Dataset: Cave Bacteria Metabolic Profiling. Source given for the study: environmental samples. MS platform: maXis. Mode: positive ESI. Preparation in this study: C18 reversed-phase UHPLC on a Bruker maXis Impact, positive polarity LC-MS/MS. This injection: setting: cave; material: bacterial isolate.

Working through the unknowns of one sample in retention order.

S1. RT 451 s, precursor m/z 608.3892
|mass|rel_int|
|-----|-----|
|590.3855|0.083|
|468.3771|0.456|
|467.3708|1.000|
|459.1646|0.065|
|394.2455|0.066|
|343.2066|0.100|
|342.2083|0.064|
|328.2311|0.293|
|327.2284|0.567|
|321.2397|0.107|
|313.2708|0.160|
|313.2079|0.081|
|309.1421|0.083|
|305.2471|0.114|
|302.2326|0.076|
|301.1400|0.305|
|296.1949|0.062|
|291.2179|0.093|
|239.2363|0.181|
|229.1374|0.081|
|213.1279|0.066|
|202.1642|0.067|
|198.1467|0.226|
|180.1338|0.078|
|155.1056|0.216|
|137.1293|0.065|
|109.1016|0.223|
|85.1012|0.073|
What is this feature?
Likely the lipid PE 25:1;O (C30H58NO9P, [M+H]+).
Annotated peaks: m/z 85.1012 C6H13+; m/z 109.1016 C8H13+; m/z 155.1056 C9H15O2+; m/z 198.1467 C11H20NO2+; m/z 213.1279 C15H17O+; m/z 239.2363 C16H31O+; m/z 291.2179 C15H31O5+; m/z 301.1400 C11H26O7P+; m/z 302.2326 C16H32NO4+; m/z 305.2471 C20H33O2+; m/z 313.2708 C19H37O3+; m/z 321.2397 C20H33O3+; m/z 342.2083 C14H33NO6P+; m/z 343.2066 C18H32O4P+; m/z 467.3708 C28H51O5+; m/z 590.3855 C30H57NO8P+ (loss of H2O)

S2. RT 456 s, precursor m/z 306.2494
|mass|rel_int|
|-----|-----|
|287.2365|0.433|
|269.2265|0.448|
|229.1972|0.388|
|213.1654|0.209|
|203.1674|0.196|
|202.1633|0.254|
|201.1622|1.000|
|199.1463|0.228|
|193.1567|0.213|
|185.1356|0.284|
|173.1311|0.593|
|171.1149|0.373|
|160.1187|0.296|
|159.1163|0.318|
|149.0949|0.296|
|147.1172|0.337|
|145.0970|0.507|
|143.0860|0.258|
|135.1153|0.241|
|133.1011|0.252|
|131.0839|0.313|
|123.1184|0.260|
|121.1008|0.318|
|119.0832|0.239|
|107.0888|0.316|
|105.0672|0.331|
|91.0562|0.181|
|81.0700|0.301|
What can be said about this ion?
Unknown.

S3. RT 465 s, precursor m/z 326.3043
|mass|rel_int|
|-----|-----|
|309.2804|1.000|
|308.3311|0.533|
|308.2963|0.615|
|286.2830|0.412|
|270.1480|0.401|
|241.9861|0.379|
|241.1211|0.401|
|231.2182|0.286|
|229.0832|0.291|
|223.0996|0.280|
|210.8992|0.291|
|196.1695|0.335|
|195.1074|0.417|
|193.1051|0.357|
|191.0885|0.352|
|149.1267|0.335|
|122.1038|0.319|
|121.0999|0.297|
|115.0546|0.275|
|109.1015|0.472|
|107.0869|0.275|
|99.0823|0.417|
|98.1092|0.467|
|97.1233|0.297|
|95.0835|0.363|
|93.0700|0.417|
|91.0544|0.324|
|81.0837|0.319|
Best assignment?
The ion is C20H40NO2+. Some main peaks are unassigned, so the spectrum may be mixed.

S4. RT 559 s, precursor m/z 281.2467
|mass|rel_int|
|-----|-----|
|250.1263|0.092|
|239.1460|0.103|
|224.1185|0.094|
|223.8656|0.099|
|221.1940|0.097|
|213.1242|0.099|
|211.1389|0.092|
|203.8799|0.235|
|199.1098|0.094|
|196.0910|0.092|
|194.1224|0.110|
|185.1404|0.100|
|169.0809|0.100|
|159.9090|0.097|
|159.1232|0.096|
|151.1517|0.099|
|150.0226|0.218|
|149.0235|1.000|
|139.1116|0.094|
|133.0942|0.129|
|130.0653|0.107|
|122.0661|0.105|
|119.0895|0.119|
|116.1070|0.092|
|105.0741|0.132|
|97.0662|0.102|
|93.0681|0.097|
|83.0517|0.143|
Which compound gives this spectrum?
No confident match or formula.

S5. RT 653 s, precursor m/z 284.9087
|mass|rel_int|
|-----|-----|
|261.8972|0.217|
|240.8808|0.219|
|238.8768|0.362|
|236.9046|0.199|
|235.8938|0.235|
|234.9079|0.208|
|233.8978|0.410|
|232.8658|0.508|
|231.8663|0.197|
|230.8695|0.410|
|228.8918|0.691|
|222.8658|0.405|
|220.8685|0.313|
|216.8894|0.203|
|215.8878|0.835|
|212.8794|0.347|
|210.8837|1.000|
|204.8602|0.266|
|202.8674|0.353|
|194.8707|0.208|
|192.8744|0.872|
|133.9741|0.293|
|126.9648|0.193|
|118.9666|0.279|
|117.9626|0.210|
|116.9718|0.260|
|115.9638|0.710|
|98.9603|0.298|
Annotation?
Likely inorganic or metal-containing ion.
